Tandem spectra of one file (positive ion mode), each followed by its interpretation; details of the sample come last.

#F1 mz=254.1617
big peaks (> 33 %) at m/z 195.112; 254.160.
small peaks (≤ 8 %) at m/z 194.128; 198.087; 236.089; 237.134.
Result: [M+H]+ of C11H19N5O2; a weak lead is Verpacamide A, NC(N)=NCCCC1NC(=O)C2CCCN2C1=O or something close to it. Likely class: Carboxylic acids and derivatives. Retention time: 64 s.
Peaks: m/z 194.128 C10H16N3O+; m/z 195.112 C10H15N2O2+; m/z 237.134 C11H17N4O2+; m/z 254.160 C11H20N5O2+ (precursor)
Possible structures for C11H19N5O2 [M+H]+ (probability): Verpacamide A, NC(N)=NCCCC1NC(=O)C2CCCN2C1=O, p=58%; not listed, p=42%

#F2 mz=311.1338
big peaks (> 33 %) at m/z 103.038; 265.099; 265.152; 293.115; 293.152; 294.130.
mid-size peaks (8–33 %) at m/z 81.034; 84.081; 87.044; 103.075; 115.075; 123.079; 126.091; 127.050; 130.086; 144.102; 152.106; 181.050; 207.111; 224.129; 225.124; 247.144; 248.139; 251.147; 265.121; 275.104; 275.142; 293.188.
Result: Fragments with one fitting formula: 152.106 C9H14NO+, 130.086 C6H12NO2+, 115.075 C6H11O2+, 103.075 C5H11O2+, 103.038 C4H7O3+, 87.044 C4H7O2+, 84.081 C5H10N+. No confident formula. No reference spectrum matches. Retention time: 162 s.

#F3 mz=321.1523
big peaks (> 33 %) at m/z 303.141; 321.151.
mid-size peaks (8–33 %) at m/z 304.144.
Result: Ion formula probably C17H22NO5+. The selected precursor is its M+1 isotope peak. Retention time: 141 s.

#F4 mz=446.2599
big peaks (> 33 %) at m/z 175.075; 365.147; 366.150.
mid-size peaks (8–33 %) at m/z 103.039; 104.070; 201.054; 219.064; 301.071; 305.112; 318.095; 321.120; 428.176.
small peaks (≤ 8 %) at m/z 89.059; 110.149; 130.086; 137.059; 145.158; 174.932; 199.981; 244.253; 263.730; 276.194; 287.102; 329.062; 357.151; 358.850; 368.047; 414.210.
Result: Fragments with one fitting formula: 145.158 C9H21O+, 137.059 C8H9O2+, 130.086 C6H12NO2+, 104.070 C4H10NO2+, 103.039 C4H7O3+, 89.059 C4H9O2+. No confident formula. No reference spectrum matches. Retention time: 190 s.

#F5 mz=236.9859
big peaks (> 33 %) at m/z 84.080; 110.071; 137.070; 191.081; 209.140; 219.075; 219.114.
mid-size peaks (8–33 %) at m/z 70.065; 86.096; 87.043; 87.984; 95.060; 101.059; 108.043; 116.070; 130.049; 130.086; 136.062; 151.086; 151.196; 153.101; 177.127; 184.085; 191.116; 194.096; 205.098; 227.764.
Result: No confident formula. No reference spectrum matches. Retention time: 38 s.

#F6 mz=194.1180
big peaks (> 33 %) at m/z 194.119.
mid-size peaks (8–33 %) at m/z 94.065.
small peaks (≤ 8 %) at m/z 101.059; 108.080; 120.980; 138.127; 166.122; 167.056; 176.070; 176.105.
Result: Neutral losses: CO to 166.122. Candidate ion formulas, none certain: C11H16NO2+ (score 0.88, explains 76%). If right, neutral C11H15NO2, [M+H]+. Under C11H16NO2+: fragment formulas: 166.122 C10H16NO+, 138.127 C9H16N+, 108.080 C7H10N+, 101.059 C5H9O2+, 94.065 C6H8N+. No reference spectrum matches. Retention time: 60 s.

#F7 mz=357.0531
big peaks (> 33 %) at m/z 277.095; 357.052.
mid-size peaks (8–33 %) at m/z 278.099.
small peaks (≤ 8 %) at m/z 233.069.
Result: Neutral losses: SO3 to 277.095. Candidate ion formulas, none certain: C17H13N2O5S+ (score 0.08, explains 79%). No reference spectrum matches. Retention time: 54 s.

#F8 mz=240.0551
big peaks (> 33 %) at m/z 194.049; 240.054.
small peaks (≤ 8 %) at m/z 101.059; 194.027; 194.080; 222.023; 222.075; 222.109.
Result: Neutral losses: CH2O2 to 194.049. No confident formula. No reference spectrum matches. Retention time: 174 s.

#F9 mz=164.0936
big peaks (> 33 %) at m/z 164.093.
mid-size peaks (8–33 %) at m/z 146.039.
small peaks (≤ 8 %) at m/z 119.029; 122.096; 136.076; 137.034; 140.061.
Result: Fragments with one fitting formula: 136.076 C8H10NO+, 122.096 C8H12N+. No confident formula. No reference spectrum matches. Retention time: 61 s.

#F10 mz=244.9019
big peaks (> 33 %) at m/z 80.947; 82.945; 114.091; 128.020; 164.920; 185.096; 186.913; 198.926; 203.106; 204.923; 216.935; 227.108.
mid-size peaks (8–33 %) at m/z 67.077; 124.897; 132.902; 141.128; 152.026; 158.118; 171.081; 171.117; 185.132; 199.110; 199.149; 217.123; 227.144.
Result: Likely inorganic or metal-containing ion. Retention time: 36 s.

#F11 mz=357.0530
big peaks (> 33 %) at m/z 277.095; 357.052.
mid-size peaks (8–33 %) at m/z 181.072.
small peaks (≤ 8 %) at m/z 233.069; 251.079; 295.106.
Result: Neutral losses: SO3 to 277.095. No confident formula. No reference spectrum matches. Retention time: 90 s.

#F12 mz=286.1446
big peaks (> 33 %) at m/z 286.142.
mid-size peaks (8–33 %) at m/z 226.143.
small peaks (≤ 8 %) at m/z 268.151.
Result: Candidate ion formulas, none certain: C17H20NO3+ (score 0.81, explains 64%). If right, neutral C17H19NO3, [M+H]+. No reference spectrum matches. Retention time: 83 s.

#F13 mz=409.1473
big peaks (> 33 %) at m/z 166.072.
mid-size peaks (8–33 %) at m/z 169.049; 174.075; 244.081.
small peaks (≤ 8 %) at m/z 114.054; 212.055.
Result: Fragments with one fitting formula: 174.075 C7H12NO4+, 169.049 C8H9O4+, 166.072 C6H8N5O+, 114.054 C5H8NO2+. Candidate ion formulas, none certain: C16H21N6O7+ (score 0.13, explains 90%). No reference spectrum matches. Retention time: 127 s.

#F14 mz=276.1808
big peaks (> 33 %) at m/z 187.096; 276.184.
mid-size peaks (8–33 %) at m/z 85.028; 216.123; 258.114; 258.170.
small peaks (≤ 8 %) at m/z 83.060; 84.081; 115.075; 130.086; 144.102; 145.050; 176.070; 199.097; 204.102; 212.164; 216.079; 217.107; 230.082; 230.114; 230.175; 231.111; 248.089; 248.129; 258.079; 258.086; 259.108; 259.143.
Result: Ion C13H26NO5+, likely [M+H]+ of C13H25NO5; structure open. Retention time: 139 s.
Peaks: m/z 84.081 C5H10N+; m/z 85.028 C4H5O2+; m/z 115.075 C6H11O2+; m/z 130.086 C6H12NO2+; m/z 144.102 C7H14NO2+; m/z 145.050 C6H9O4+; m/z 187.096 C9H15O4+; m/z 212.164 C12H22NO2+; m/z 216.123 C10H18NO4+; m/z 217.107 C10H17O5+; m/z 230.175 C12H24NO3+; m/z 258.170 C13H24NO4+

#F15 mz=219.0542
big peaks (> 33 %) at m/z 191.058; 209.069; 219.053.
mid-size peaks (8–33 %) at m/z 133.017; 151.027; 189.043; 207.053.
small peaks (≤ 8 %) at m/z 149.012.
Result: Reads as calcium adduct ion (CaC7H15O5+). Retention time: 109 s.

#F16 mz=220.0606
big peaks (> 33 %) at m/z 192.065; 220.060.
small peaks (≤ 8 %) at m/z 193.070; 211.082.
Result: Tentatively 4-hydroxy-8-methoxyquinoline-2-carboxylic acid, COc1cccc2c(O)cc(C(=O)O)nc12 (C11H9NO4, [M+H]+). Retention time: 189 s.
Peaks: m/z 192.065 C10H10NO3+; m/z 220.060 C11H10NO4+ (precursor)
Possible structures for C11H9NO4 [M+H]+ (probability): 4-hydroxy-8-methoxyquinoline-2-carboxylic acid, COc1cccc2c(O)cc(C(=O)O)nc12, p=55%; not listed, p=45%

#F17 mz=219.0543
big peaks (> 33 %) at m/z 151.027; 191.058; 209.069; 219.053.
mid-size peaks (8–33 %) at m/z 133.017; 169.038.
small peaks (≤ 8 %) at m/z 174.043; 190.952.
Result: Reads as calcium adduct ion (CaC7H15O5+). Retention time: 78 s.

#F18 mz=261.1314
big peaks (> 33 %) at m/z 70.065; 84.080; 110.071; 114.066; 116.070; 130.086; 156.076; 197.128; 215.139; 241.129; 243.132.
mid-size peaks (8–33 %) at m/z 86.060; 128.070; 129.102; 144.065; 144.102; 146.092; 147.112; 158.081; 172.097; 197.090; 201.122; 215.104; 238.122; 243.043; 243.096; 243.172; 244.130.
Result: Fragments with one fitting formula: 156.076 C6H10N3O2+, 146.092 C5H12N3O2+, 130.086 C6H12NO2+, 129.102 C6H13N2O+, 128.070 C6H10NO2+, 116.070 C5H10NO2+, 114.066 C4H8N3O+, 110.071 C5H8N3+, 86.060 C4H8NO+, 84.080 C5H10N+, 70.065 C4H8N+. No confident formula. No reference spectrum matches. Retention time: 48 s.

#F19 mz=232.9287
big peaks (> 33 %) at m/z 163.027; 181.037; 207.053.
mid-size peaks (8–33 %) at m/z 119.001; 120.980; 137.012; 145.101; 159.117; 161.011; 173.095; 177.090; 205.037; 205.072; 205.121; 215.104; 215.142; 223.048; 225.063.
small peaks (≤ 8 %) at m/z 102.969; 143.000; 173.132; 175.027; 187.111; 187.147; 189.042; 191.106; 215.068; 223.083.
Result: No confident formula. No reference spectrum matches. Retention time: 43 s.

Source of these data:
Source given for the study: environmental samples
MS platform: LTQ Orbitrap Elite
Site: Tijuana River
Method: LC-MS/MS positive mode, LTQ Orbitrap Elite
Setting: river water (Tijuana River)
Extract: PPL solid-phase extraction
Latitude and longitude as deposited: 32.55 N, 117.08 W
Material: seawater or river water
Dataset: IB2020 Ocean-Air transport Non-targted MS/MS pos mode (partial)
